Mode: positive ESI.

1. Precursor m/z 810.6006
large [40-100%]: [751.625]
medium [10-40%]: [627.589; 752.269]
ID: Best ion formula, uncertain: C44H86NNaO8P+. This scan alone may not settle the call. Retention 22.3 min.

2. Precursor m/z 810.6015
large [40-100%]: [146.983 [C2H5NaO4P+]; 605.553; 627.535; 751.528 [C41H77NaO8P+ (loss of C3H9N)]; 810.603 [C44H86NNaO8P+ precursor]]
small [0-10%]: [184.074; 467.255; 626.583; 750.570]
ID: Probably PC 36:1, C44H86NO8P, as [M+Na]+. This scan alone may not settle the call. Retention 22.4 min.

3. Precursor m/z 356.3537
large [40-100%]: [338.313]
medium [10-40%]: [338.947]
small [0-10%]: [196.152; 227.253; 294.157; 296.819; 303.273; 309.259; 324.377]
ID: Ion formula C22H46NO2+; adduct and structure open. Some main peaks are unassigned, so the spectrum may be mixed. Retention 22.5 min.

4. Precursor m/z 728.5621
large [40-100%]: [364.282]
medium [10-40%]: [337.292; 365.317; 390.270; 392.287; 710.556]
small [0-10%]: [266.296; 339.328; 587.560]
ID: Ion formula C41H79NO7P+; adduct and structure open. This scan alone may not settle the call. Retention 22.4 min.

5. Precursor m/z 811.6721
large [40-100%]: [751.604 [C45H84O6P+ (loss of C2H8N2)]; 752.607]
medium [10-40%]: [184.076 [C12H10NO+]; 627.631; 628.651]
small [0-10%]: [793.680]
ID: A weak lead: SM 42:3;O2, C47H91N2O6P, [M+H]+. This scan alone may not settle the call. Retention 22.4 min.

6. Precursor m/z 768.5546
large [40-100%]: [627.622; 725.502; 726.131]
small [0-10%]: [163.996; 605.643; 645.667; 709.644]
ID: Ion formula C41H80NNaO8P+; adduct and structure open. This scan alone may not settle the call. Some main peaks are unassigned, so the spectrum may be mixed. Retention 22.5 min.

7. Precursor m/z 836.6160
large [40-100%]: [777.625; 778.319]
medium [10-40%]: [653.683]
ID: Best ion formula, uncertain: C46H88NNaO8P+. This scan alone may not settle the call. Retention 22.3 min.

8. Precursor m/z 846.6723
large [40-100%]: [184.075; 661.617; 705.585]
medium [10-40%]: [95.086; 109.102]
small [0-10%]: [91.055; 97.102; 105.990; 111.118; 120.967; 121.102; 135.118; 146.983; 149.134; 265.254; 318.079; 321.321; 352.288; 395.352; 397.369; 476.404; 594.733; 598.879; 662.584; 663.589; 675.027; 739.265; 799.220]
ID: Low-mass fragments fit 135.118 C10H15+, 121.102 C9H13+, 109.102 C8H13+, 97.102 C7H13+, 95.086 C7H11+. No formula scored well. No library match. Retention 22.4 min.

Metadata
Organism: Homo sapiens
MS platform: LTQ Orbitrap Velos
Time: 48 h
Material: cells
Strain: HEK293T
Study: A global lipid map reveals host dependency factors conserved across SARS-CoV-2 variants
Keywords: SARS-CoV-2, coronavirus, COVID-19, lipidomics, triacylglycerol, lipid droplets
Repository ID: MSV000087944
